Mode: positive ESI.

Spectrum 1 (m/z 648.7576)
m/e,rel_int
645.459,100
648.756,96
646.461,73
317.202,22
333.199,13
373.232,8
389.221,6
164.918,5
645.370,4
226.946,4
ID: Reads as inorganic or metal-containing ion. A better scan would help confirm this. (p = 0.78). Retention 10.0 min.

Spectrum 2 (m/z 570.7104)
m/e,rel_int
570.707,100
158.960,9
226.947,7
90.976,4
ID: Reads as inorganic or metal-containing ion. (p = 0.80). Retention 10.1 min.

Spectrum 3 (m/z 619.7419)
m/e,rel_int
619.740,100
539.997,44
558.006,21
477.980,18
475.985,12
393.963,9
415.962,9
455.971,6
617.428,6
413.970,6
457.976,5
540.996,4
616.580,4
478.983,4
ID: Reads as inorganic or metal-containing ion. (p = 0.80). Retention 10.1 min.

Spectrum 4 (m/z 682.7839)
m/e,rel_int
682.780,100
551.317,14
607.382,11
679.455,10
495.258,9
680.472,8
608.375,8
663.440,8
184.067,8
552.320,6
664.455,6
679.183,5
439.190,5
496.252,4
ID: Reads as inorganic or metal-containing ion. A better scan would help confirm this. (p = 0.56). Retention 10.1 min.

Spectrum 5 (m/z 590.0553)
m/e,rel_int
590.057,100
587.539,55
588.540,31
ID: Reads as inorganic or metal-containing ion. A better scan would help confirm this. (p = 0.75). Retention 10.2 min.

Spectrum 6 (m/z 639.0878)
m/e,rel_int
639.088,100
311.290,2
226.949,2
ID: Reads as inorganic or metal-containing ion. A better scan would help confirm this. (p = 0.78). Retention 10.3 min.

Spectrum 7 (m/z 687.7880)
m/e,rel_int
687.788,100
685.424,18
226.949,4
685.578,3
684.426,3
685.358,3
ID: Reads as inorganic or metal-containing ion. A better scan would help confirm this. (p = 0.76). Retention 10.4 min.

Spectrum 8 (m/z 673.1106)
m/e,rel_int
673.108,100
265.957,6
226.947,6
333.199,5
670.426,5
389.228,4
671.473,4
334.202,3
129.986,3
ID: Reads as inorganic or metal-containing ion. A better scan would help confirm this. (p = 0.78). Retention 10.5 min.

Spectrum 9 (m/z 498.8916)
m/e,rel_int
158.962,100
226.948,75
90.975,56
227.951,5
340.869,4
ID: Reads as inorganic or metal-containing ion. (p = 0.80). Retention 10.5 min.

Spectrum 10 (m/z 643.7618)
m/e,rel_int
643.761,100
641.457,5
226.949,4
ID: Reads as inorganic or metal-containing ion. A better scan would help confirm this. (p = 0.77). Retention 10.6 min.

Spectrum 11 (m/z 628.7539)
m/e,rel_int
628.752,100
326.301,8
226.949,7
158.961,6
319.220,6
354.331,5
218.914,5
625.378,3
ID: Reads as inorganic or metal-containing ion. A better scan would help confirm this. (p = 0.78). Retention 10.7 min.

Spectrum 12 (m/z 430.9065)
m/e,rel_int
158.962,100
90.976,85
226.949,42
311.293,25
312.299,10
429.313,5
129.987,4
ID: Reads as inorganic or metal-containing ion. (p = 0.80). Retention 10.7 min.

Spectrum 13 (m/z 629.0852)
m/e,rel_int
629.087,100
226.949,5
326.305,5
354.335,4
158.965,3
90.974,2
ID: Reads as inorganic or metal-containing ion. A better scan would help confirm this. (p = 0.78). Retention 10.7 min.

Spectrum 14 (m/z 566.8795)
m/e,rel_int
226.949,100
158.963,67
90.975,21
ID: Reads as inorganic or metal-containing ion. (p = 0.80). Retention 10.8 min.

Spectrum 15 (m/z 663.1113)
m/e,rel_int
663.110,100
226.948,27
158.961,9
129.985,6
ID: Reads as inorganic or metal-containing ion. (p = 0.80). Retention 10.9 min.

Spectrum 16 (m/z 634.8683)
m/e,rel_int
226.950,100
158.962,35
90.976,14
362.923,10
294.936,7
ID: Reads as inorganic or metal-containing ion. (p = 0.80). Retention 11.0 min.

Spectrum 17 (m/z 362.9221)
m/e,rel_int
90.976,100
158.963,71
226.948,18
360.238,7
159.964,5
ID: Reads as inorganic or metal-containing ion. (p = 0.80). Retention 11.0 min.

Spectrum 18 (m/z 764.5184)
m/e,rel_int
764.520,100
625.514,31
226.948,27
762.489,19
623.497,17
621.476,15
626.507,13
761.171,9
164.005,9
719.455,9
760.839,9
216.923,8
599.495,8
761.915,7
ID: Best ion formula, uncertain: C41H76NNaO8P+. A better scan would help confirm this. Retention 11.0 min.

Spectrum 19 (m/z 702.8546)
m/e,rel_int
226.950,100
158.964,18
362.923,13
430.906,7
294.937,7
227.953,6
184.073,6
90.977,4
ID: Probably not a sample metabolite as such: salt cluster ion, C7H14O21P2Na9+. (p = 0.82). Retention 11.1 min.

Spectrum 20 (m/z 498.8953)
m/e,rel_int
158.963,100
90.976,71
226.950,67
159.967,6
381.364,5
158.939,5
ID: Reads as inorganic or metal-containing ion. (p = 0.80). Retention 11.1 min.

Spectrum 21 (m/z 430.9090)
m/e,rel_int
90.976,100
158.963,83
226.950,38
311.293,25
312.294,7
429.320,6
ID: Reads as inorganic or metal-containing ion. (p = 0.80). Retention 11.2 min.

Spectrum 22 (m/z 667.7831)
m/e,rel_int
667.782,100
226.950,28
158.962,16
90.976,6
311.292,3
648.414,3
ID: Reads as inorganic or metal-containing ion. (p = 0.80). Retention 11.2 min.

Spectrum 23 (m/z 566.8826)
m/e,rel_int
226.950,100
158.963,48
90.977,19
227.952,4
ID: Reads as inorganic or metal-containing ion. (p = 0.80). Retention 11.3 min.

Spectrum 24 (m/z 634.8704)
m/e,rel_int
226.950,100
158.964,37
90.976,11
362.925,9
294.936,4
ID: Reads as inorganic or metal-containing ion. (p = 0.80). Retention 11.5 min.

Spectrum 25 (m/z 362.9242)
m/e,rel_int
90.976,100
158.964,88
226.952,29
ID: Reads as inorganic or metal-containing ion. (p = 0.80). Retention 11.5 min.

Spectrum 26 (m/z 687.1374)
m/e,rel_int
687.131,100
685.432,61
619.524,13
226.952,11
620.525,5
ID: Reads as inorganic or metal-containing ion. A better scan would help confirm this. (p = 0.75). Retention 11.6 min.

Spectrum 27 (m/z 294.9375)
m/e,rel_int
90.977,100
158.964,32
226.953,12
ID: Reads as inorganic or metal-containing ion. (p = 0.80). Retention 11.6 min.

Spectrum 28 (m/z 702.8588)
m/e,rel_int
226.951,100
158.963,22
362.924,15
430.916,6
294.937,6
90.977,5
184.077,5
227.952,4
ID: Probably not a sample metabolite as such: salt cluster ion, C7H14O21P2Na9+. (p = 0.82). Retention 11.6 min.

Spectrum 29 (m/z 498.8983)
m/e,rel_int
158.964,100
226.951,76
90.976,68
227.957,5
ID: Probably not a sample metabolite as such: salt cluster ion, C7H3O10F6Na6+. (p = 0.96). Retention 11.7 min.

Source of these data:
Organism: Mus musculus
Mass spectrometer: impact
Preparation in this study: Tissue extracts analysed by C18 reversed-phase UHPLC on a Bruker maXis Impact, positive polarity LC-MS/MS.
Sample metadata: treatment: Trichomonas colonization; method: C18 RP-UHPLC positive maXis Impact; material: vagina
